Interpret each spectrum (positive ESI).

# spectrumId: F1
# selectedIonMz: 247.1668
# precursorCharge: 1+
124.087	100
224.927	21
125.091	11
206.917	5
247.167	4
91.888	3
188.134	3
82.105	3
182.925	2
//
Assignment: Composition C11H23N2O4+; not identified further. Likely class: Carboxylic acids and derivatives. This scan alone may not settle the call. Eluted at 2.3 min.

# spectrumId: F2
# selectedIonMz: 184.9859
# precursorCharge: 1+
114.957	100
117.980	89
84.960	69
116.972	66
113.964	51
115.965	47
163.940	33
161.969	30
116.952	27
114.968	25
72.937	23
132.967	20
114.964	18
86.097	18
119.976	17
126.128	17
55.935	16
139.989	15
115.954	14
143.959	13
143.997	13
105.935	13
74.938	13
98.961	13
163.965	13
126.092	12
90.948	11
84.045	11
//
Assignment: Likely inorganic or metal-containing ion. Eluted at 2.5 min.

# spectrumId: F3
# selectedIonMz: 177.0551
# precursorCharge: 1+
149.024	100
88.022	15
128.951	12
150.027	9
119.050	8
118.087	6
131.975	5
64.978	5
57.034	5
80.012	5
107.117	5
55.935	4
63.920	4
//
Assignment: Tentatively Monoethyl phthalate, CCOC(=O)c1ccccc1C(=O)O (C10H10O4, [M+H-H2O]+). Eluted at 4.5 min.
Peak assignments: 149.024 C8H5O3+ (C2H4 lost); 119.050 C8H7O+ (C2H2O2 lost); 57.034 C3H5O+ (C7H4O2 lost)
Candidates for C10H10O4 [M+H-H2O]+, with the chance of each: Monoethyl phthalate, CCOC(=O)c1ccccc1C(=O)O (0.59); not listed (0.41)

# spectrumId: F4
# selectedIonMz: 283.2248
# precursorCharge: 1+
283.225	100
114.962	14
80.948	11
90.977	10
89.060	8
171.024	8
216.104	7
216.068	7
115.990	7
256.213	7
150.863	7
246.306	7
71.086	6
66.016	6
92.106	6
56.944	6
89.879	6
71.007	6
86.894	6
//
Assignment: Composition C15H32NaO3+; not identified further. This ion alone may not settle the call. Eluted at 5.7 min.

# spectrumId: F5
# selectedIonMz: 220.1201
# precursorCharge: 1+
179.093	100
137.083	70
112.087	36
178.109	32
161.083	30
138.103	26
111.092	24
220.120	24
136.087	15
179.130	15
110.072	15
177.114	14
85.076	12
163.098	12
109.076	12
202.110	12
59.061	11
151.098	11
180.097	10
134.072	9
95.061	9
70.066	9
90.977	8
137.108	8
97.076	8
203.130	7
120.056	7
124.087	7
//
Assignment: Ion formula probably C10H14N5O+. Eluted at 7.5 min.
Peak assignments: 220.120 C10H14N5O+ precursor; 202.110 C10H12N5+ (H2O lost); 179.093 C8H11N4O+ (C2H3N lost); 178.109 C8H12N5+ (C2H2O lost); 163.098 C8H11N4+ (C2H3NO lost); 161.083 C8H9N4+ (C2H5NO lost); 151.098 C7H11N4+ (C3H3NO lost); 138.103 C7H12N3+ (C3H2N2O lost); 137.108 C8H13N2+ (C2HN3O lost); 137.083 C6H9N4+ (C4H5NO lost); 136.087 C7H10N3+ (C3H4N2O lost); 134.072 C7H8N3+ (C3H6N2O lost); 124.087 C6H10N3+ (C4H4N2O lost); 120.056 C6H6N3+ (C4H8N2O lost); 112.087 C5H10N3+ (C5H4N2O lost); 111.092 C6H11N2+ (C4H3N3O lost); 110.072 C5H8N3+ (C5H6N2O lost); 109.076 C6H9N2+ (C4H5N3O lost); 97.076 C5H9N2+ (C5H5N3O lost); 95.061 C5H7N2+ (C5H7N3O lost); 85.076 C4H9N2+ (C6H5N3O lost); 70.066 C4H8N+ (C6H6N4O lost); 59.061 C2H7N2+ (C8H7N3O lost)

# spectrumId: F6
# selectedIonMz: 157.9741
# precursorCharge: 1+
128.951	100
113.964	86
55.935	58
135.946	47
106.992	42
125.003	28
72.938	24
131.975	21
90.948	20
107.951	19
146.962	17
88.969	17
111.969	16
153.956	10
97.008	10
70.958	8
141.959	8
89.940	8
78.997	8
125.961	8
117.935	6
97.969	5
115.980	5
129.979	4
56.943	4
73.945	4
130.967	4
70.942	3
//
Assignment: Likely inorganic or metal-containing ion. Eluted at 9.0 min.

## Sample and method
Instrument: Q Exactive
Sample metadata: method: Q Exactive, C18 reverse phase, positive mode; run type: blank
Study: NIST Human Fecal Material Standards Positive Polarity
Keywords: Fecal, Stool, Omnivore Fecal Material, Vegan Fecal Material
